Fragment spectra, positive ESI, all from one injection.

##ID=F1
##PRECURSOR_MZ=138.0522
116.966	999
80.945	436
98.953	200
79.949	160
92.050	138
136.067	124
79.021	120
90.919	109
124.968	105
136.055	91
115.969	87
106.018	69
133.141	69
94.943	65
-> Composition C5H9NNaO2+; not identified further. Another ion of the same compound would help confirm this. Some main peaks are unassigned, so the spectrum may be mixed. Retention time: 1.3 min.

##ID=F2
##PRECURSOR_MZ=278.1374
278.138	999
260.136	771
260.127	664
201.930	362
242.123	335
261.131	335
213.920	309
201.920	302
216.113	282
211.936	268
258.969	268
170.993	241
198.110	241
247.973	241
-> Mass differences fit H2O to 260.127. Retention time: 1.8 min.

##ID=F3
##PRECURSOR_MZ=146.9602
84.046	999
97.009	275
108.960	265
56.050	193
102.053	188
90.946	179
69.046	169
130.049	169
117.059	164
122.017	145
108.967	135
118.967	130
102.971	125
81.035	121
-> Mass differences fit CO to 118.967, CO2 to 102.971. Retention time: 1.9 min.

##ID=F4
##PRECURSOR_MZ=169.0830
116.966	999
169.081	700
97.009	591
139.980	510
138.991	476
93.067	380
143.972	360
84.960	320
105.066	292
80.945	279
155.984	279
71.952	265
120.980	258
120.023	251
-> Mass differences fit CH2O2 + H2O to 105.066. Retention time: 2.0 min.

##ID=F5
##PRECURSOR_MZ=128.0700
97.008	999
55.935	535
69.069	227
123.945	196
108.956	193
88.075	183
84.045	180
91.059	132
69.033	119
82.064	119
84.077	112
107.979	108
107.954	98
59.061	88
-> Best ion formula, uncertain: C6H10NO2+. Some main peaks are unassigned, so the spectrum may be mixed. Retention time: 2.1 min.

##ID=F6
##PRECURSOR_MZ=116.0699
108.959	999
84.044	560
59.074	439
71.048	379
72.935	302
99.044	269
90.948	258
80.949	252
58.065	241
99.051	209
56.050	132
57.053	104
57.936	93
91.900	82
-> Best ion formula, uncertain: C5H10NO2+. Some main peaks are unassigned, so the spectrum may be mixed. Retention time: 2.6 min.

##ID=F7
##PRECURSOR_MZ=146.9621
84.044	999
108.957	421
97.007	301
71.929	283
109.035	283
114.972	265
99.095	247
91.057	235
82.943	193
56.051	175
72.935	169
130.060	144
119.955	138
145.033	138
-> Mass differences fit C2H5NO2 to 71.929. Retention time: 3.1 min.

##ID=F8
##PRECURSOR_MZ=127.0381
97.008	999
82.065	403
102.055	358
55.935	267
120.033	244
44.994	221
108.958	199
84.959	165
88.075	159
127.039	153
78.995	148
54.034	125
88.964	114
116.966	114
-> Best ion formula, uncertain: C6H7O3+. The call may need more than this one scan. Some main peaks are unassigned, so the spectrum may be mixed. Retention time: 3.7 min.

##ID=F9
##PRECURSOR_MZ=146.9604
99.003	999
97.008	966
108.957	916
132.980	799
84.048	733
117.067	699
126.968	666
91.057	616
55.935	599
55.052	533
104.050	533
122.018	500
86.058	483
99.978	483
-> No annotation. Retention time: 3.9 min.

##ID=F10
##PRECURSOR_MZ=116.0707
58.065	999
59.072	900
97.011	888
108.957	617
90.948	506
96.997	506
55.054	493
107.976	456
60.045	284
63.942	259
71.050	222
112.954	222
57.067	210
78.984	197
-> Composition C5H10NO2+; not identified further. Some main peaks are unassigned, so the spectrum may be mixed. Retention time: 4.3 min.

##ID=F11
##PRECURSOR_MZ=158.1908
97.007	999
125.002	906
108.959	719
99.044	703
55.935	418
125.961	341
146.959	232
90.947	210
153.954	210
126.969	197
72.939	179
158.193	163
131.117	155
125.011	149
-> Best ion formula, uncertain: C10H24N+. The call may need more than this one scan. Some main peaks are unassigned, so the spectrum may be mixed. Retention time: 6.0 min.

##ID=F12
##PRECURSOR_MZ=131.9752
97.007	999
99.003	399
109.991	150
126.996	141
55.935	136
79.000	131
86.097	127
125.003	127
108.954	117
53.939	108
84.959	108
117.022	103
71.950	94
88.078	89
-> No annotation. Retention time: 6.1 min.

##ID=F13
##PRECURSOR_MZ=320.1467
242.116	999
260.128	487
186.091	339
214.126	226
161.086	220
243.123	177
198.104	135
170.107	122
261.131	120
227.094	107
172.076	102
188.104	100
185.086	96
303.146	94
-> Best ion formula, uncertain: C15H23NNaO5+. Retention time: 6.1 min.
Fragment ions: m/z 260.128 C15H18NO3+ (H5NaO2 lost); m/z 243.123 C12H19O5+ (C3H4NNa lost); m/z 198.104 C14H14O+•; m/z 188.104 C10H15NNaO+; m/z 186.091 C12H12NO+; m/z 172.076 C11H10NO+

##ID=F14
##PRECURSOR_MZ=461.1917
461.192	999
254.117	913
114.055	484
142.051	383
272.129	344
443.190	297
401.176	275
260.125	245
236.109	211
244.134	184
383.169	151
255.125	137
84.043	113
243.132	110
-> Small ions: 114.055 C5H8NO2+. Retention time: 6.3 min.

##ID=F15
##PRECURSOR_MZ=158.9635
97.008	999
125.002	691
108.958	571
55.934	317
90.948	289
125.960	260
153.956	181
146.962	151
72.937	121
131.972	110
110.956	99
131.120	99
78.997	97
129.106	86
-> Likely inorganic or metal-containing ion. Retention time: 6.3 min.

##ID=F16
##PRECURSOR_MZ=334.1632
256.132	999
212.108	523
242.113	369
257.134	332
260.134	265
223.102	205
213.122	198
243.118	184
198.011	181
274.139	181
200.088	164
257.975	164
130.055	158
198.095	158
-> Best ion formula, uncertain: C18H24NO5+. This scan alone may not settle the call. Some main peaks are unassigned, so the spectrum may be mixed. Retention time: 6.4 min.

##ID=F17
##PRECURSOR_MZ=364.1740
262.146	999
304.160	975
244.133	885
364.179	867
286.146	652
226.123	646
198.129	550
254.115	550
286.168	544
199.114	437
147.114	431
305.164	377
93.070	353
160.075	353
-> Small ions: 93.070 C7H9+. Retention time: 6.4 min.

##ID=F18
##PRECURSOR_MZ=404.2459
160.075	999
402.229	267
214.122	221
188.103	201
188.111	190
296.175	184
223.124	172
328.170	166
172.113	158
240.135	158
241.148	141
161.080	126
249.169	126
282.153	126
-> Not annotated. Retention time: 6.6 min.

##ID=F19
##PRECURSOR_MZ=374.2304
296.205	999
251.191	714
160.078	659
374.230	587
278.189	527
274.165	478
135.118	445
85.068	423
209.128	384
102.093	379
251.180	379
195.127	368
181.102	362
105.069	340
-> Small ions: 135.118 C10H15+, 105.069 C8H9+. Retention time: 6.7 min.

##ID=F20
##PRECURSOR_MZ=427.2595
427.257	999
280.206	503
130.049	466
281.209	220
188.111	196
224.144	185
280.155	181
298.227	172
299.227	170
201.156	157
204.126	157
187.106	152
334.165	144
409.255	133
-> Small ions: 130.049 C5H8NO3+. Retention time: 6.9 min.

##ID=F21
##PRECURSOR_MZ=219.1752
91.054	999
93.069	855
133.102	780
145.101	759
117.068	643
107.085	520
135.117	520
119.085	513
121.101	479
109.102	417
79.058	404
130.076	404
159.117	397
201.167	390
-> Ranked ion formulas (unconfirmed): C15H23O+ 0.79. Assuming C15H23O+: fragments: 159.117 C12H15+, 145.101 C11H13+, 135.117 C10H15+, 133.102 C10H13+, 121.101 C9H13+, 119.085 C9H11+, 107.085 C8H11+, 93.069 C7H9+, 91.054 C7H7+. Retention time: 6.9 min.

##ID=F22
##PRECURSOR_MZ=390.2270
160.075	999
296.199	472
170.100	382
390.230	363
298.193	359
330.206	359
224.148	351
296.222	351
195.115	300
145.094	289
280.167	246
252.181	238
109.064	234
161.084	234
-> Best ion formula, uncertain: C22H32NO5+. Retention time: 6.9 min.
Fragment ions: m/z 390.230 C22H32NO5+ (precursor); m/z 330.206 C20H28NO3+ (C2H4O2 lost); m/z 298.193 C20H26O2+•; m/z 296.199 C20H26NO+ (C2H6O4 lost); m/z 280.167 C16H24O4+•; m/z 252.181 C11H26NO5+; m/z 224.148 C9H22NO5+; m/z 161.084 C10H11NO+•; m/z 160.075 C10H10NO+; m/z 109.064 C7H9O+

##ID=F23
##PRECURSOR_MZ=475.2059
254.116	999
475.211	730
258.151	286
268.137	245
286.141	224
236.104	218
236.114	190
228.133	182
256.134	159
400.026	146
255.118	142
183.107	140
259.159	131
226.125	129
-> Unassigned. Retention time: 7.0 min.

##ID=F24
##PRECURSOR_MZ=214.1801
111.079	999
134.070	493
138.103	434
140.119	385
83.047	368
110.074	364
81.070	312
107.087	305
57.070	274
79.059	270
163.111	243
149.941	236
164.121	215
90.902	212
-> Best ion formula, uncertain: C12H24NO2+. Some main peaks are unassigned, so the spectrum may be mixed. Retention time: 7.1 min.

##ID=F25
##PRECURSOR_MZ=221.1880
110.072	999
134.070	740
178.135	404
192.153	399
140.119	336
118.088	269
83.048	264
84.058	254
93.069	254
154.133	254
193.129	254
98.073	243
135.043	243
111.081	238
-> Small ions: 93.069 C7H9+. Retention time: 7.1 min.

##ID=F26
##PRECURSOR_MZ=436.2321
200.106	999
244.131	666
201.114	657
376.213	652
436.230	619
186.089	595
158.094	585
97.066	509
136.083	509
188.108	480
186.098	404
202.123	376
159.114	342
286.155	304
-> Mass differences fit C2H4O2 to 376.213. Retention time: 7.1 min.

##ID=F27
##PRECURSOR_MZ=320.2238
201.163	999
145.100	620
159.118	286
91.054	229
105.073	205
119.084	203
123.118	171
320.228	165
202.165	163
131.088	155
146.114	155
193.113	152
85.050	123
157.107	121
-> Small ions: 91.054 C7H7+. Ranked ion formulas (unconfirmed): C16H34NO3S+ 0.10. Retention time: 7.3 min.

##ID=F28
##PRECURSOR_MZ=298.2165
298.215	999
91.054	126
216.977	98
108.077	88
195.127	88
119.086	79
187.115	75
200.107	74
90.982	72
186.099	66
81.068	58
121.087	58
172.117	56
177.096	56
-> Best ion formula, uncertain: C20H28NO+. Retention time: 7.3 min.

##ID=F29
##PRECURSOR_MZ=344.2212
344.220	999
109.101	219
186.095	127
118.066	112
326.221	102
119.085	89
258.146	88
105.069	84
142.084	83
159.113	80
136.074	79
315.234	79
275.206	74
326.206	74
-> Composition C21H30NO3+; not identified further. Retention time: 7.3 min.

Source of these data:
Species: Dictyotales
MS platform: UHPLC-ESI-MS qTof
Preparation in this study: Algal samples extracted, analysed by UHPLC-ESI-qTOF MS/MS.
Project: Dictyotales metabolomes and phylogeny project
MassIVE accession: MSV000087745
